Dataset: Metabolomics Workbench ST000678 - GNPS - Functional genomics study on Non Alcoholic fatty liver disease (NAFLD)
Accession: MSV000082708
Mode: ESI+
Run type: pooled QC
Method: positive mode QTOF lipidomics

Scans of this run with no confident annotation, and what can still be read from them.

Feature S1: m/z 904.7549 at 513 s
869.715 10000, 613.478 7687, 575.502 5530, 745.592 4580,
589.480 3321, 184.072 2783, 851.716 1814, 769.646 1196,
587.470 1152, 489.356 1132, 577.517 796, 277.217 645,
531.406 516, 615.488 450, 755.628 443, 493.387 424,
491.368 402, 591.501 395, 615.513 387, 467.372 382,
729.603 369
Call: Composition C55H102NO8+; not identified further.

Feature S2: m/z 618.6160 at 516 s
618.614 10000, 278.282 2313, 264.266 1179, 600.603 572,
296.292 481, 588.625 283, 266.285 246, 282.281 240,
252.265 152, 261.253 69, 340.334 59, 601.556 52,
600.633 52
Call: Composition C41H80NO2+; not identified further. A better scan would help confirm this.

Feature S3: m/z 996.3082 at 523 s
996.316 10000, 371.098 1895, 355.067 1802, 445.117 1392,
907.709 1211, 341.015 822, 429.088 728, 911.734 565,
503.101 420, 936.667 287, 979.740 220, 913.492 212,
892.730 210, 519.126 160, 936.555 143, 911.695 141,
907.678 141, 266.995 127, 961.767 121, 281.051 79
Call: Reads as siloxane background ion.

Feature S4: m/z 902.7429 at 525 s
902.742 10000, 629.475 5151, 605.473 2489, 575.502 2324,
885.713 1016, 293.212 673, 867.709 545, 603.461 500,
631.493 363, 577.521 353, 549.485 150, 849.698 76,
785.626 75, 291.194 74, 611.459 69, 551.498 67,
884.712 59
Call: Ion formula probably C55H100NO8+.
Fragment ions: 293.212: C18H29O3+; 575.502: C37H67O4+; 603.461: C37H63O6+; 629.475: C39H65O6+; 631.493: C39H67O6+; 867.709: C55H95O7+ (loss of H2O + NH3); 885.713: C55H97O8+ (loss of NH3); 902.742: C55H100NO8+ precursor

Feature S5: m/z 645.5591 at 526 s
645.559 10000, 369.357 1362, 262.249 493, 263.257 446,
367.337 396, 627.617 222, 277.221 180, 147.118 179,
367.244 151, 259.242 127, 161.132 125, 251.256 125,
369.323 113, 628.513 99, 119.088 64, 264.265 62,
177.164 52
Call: Ion formula probably C45H73O2+.

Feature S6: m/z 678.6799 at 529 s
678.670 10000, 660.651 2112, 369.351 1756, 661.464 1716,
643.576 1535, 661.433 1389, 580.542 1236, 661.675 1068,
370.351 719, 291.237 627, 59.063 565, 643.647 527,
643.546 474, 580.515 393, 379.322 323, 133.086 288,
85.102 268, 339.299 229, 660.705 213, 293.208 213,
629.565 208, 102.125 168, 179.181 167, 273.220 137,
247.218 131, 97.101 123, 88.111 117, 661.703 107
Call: Small ions: 97.101 C7H13+, 88.111 C5H14N+.

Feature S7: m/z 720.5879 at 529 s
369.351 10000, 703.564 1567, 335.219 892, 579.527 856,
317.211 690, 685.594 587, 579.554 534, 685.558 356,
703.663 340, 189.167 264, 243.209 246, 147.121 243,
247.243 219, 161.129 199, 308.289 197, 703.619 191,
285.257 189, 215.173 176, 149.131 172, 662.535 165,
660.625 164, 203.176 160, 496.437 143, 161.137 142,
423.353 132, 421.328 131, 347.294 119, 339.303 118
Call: Ion formula probably C45H79NNaO4+. This ion alone may not settle the call.
Fragment ions: 317.211: C20H29O3+; 335.219: C18H32NaO4+; 703.564: C45H76NaO4+ (loss of NH3)

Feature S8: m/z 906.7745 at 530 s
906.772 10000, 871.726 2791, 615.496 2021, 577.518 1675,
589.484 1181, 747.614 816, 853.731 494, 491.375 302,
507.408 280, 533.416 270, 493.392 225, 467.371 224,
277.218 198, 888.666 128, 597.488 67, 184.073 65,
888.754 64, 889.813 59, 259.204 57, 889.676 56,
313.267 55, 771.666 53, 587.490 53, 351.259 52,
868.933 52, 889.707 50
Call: Composition C55H104NO8+; not identified further.

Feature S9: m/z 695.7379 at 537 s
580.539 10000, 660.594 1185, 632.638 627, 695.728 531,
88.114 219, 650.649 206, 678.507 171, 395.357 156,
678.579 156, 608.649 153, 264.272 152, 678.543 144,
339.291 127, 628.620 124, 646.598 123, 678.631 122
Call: Reads as inorganic or metal-containing ion.

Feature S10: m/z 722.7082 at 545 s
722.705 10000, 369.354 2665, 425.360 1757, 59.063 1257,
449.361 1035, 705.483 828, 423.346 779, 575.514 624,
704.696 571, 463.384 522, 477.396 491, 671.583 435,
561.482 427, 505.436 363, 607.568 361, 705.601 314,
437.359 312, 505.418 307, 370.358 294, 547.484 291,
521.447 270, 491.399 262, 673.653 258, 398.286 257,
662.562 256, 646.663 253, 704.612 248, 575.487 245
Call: Mass differences fit H2O to 704.696.

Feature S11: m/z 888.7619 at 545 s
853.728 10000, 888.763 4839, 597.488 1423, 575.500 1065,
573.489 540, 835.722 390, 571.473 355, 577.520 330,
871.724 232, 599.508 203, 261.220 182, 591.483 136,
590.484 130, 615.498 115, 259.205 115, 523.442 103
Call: C55H102NO7+; most likely C55H98O7 as [M+NH4]+. No structure assigned. Likely class: Glycerolipids.
Fragment ions: 573.489: C37H65O4+; 575.500: C37H67O4+; 853.728: C55H97O6+ (loss of H2O + NH3); 888.763: C55H102NO7+ precursor

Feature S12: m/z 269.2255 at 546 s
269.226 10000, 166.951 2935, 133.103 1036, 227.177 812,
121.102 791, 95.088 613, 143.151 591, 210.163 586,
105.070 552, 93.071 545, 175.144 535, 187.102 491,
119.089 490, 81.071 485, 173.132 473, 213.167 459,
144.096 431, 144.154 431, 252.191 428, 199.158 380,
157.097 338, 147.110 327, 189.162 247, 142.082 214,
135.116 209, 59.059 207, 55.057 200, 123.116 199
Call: Ion formula probably C20H29+.

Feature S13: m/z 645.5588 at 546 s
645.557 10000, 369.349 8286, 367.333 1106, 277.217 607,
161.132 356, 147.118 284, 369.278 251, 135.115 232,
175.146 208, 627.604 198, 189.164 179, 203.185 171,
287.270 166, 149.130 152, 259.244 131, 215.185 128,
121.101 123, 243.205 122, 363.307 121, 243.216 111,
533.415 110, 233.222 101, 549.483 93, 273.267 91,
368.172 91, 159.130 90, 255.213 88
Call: Tentatively the lipid CE 18:4 (C45H72O2, [M+H]+).
Fragment ions: 161.132: C12H17+; 277.217: C18H29O2+; 369.349: C27H45+; 645.557: C45H73O2+ precursor

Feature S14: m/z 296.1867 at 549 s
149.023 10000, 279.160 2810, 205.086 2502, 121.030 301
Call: [M+NH4]+ of C16H22O4; a weak lead is Dibutyl phthalate, CCCCOC(=O)c1ccccc1C(=O)OCCCC or something close to it. A better scan would help confirm this.
Fragment ions: 149.023: C8H5O3+; 279.160: C16H23O4+ (loss of NH3)
Chance of each structure for C16H22O4 [M+NH4]+: Dibutyl phthalate, CCCCOC(=O)c1ccccc1C(=O)OCCCC: 0.64; other: 0.36

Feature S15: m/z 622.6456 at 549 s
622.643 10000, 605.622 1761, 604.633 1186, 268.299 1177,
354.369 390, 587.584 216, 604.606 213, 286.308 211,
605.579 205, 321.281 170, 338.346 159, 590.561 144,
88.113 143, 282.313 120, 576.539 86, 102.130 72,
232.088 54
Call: Mass differences fit NH3 to 605.622, H2O to 604.633. Small ions: 88.113 C5H14N+.

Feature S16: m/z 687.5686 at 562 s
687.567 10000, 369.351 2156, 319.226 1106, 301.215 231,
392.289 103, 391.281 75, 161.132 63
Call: Tentatively the lipid CE 18:2;O (C45H76O3, [M+Na]+). This ion alone may not settle the call.

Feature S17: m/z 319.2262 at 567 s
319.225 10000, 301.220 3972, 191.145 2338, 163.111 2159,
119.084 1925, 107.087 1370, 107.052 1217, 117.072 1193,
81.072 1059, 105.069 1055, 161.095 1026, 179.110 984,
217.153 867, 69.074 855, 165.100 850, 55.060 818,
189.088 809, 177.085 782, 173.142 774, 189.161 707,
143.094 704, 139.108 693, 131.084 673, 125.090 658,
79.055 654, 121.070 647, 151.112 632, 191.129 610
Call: Composition C20H31O3+; not identified further.

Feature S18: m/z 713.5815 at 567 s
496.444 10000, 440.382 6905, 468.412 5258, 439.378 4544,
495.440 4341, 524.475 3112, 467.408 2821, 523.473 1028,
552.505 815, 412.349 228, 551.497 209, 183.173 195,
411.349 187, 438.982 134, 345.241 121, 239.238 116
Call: Ion formula probably C47H78NaO3+. This ion alone may not settle the call. Some main peaks are unassigned, so the spectrum may be mixed.

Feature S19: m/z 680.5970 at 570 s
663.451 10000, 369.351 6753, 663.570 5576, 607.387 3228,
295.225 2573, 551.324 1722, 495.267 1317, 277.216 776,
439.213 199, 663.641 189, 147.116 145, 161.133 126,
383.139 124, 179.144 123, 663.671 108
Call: Composition C45H78NO3+; not identified further.
